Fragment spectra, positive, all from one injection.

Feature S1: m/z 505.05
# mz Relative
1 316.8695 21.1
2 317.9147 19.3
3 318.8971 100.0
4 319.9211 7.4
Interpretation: Likely inorganic or metal-containing ion. (p = 0.65). RT 26.5 min.

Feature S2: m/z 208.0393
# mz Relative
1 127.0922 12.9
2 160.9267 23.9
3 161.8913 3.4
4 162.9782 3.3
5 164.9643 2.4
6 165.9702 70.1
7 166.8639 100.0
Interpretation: Likely inorganic or metal-containing ion. (p = 0.80). RT 34.8 min.

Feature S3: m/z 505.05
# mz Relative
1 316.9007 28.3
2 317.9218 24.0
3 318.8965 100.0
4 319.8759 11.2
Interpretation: Likely inorganic or metal-containing ion. This scan alone may not settle the call. (p = 0.78). RT 26.7 min.

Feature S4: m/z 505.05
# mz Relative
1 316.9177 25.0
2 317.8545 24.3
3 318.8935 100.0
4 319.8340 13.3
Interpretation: Likely inorganic or metal-containing ion. (p = 0.80). RT 26.7 min.

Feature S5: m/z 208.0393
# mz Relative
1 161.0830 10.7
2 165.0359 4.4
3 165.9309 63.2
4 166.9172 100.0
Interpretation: Likely inorganic or metal-containing ion. (p = 0.80). RT 34.7 min.

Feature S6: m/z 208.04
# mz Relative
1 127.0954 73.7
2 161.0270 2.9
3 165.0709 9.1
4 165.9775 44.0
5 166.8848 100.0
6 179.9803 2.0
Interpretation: Likely inorganic or metal-containing ion. This scan alone may not settle the call. (p = 0.73). RT 34.6 min.

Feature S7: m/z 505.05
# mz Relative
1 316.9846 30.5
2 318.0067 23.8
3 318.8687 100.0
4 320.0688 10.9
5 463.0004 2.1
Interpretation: Likely inorganic or metal-containing ion. (p = 0.65). RT 26.5 min.

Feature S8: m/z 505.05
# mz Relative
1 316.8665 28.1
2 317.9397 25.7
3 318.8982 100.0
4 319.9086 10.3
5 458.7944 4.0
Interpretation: Likely inorganic or metal-containing ion. (p = 0.80). RT 26.5 min.

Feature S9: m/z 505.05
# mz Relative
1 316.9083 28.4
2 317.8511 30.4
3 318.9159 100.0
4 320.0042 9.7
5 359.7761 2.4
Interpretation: Likely inorganic or metal-containing ion. (p = 0.80). RT 26.5 min.

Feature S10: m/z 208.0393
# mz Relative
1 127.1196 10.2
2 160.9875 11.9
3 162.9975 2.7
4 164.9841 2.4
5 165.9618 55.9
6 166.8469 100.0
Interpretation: Likely inorganic or metal-containing ion. This scan alone may not settle the call. (p = 0.75). RT 34.7 min.

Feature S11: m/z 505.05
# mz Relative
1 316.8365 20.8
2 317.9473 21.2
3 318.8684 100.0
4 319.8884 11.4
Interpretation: Likely inorganic or metal-containing ion. (p = 0.65). RT 26.6 min.

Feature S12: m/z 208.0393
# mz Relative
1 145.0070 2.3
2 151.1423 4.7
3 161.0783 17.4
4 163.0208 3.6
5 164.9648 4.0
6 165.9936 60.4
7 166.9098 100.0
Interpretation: Likely inorganic or metal-containing ion. This scan alone may not settle the call. (p = 0.78). RT 34.8 min.

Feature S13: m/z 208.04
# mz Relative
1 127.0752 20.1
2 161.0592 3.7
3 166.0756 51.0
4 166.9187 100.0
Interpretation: Likely inorganic or metal-containing ion. This scan alone may not settle the call. (p = 0.78). RT 34.6 min.

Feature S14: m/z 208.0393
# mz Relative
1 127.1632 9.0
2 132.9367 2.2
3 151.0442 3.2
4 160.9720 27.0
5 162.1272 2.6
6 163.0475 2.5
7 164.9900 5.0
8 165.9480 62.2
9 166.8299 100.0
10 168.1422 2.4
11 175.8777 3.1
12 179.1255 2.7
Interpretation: Likely inorganic or metal-containing ion. This scan alone may not settle the call. (p = 0.78). RT 34.7 min.

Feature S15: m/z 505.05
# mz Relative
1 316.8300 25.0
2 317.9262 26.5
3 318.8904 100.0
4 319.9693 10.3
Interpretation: Likely inorganic or metal-containing ion. (p = 0.65). RT 26.6 min.

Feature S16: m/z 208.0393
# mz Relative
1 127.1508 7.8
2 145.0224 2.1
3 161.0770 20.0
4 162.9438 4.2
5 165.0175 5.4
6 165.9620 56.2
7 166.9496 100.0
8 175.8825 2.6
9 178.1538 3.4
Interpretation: Likely inorganic or metal-containing ion. This scan alone may not settle the call. (p = 0.77). RT 34.8 min.

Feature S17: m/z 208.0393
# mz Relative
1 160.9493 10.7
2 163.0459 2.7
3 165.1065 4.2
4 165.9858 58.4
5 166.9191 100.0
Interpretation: Likely inorganic or metal-containing ion. (p = 0.80). RT 34.6 min.

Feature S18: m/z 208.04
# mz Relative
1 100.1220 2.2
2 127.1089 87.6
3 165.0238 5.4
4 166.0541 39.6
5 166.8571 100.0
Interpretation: Likely inorganic or metal-containing ion. This scan alone may not settle the call. (p = 0.78). RT 34.6 min.

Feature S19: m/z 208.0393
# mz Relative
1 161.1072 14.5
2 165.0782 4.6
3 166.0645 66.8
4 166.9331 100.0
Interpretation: Likely inorganic or metal-containing ion. This scan alone may not settle the call. (p = 0.67). RT 34.8 min.

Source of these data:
Organism: Thalassiosira pseudonana
Mass spectrometer: Thermo Scientific LTQ FT Ultra
Method: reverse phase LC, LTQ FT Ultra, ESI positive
Extract: 90:10 water:acetonitrile
Data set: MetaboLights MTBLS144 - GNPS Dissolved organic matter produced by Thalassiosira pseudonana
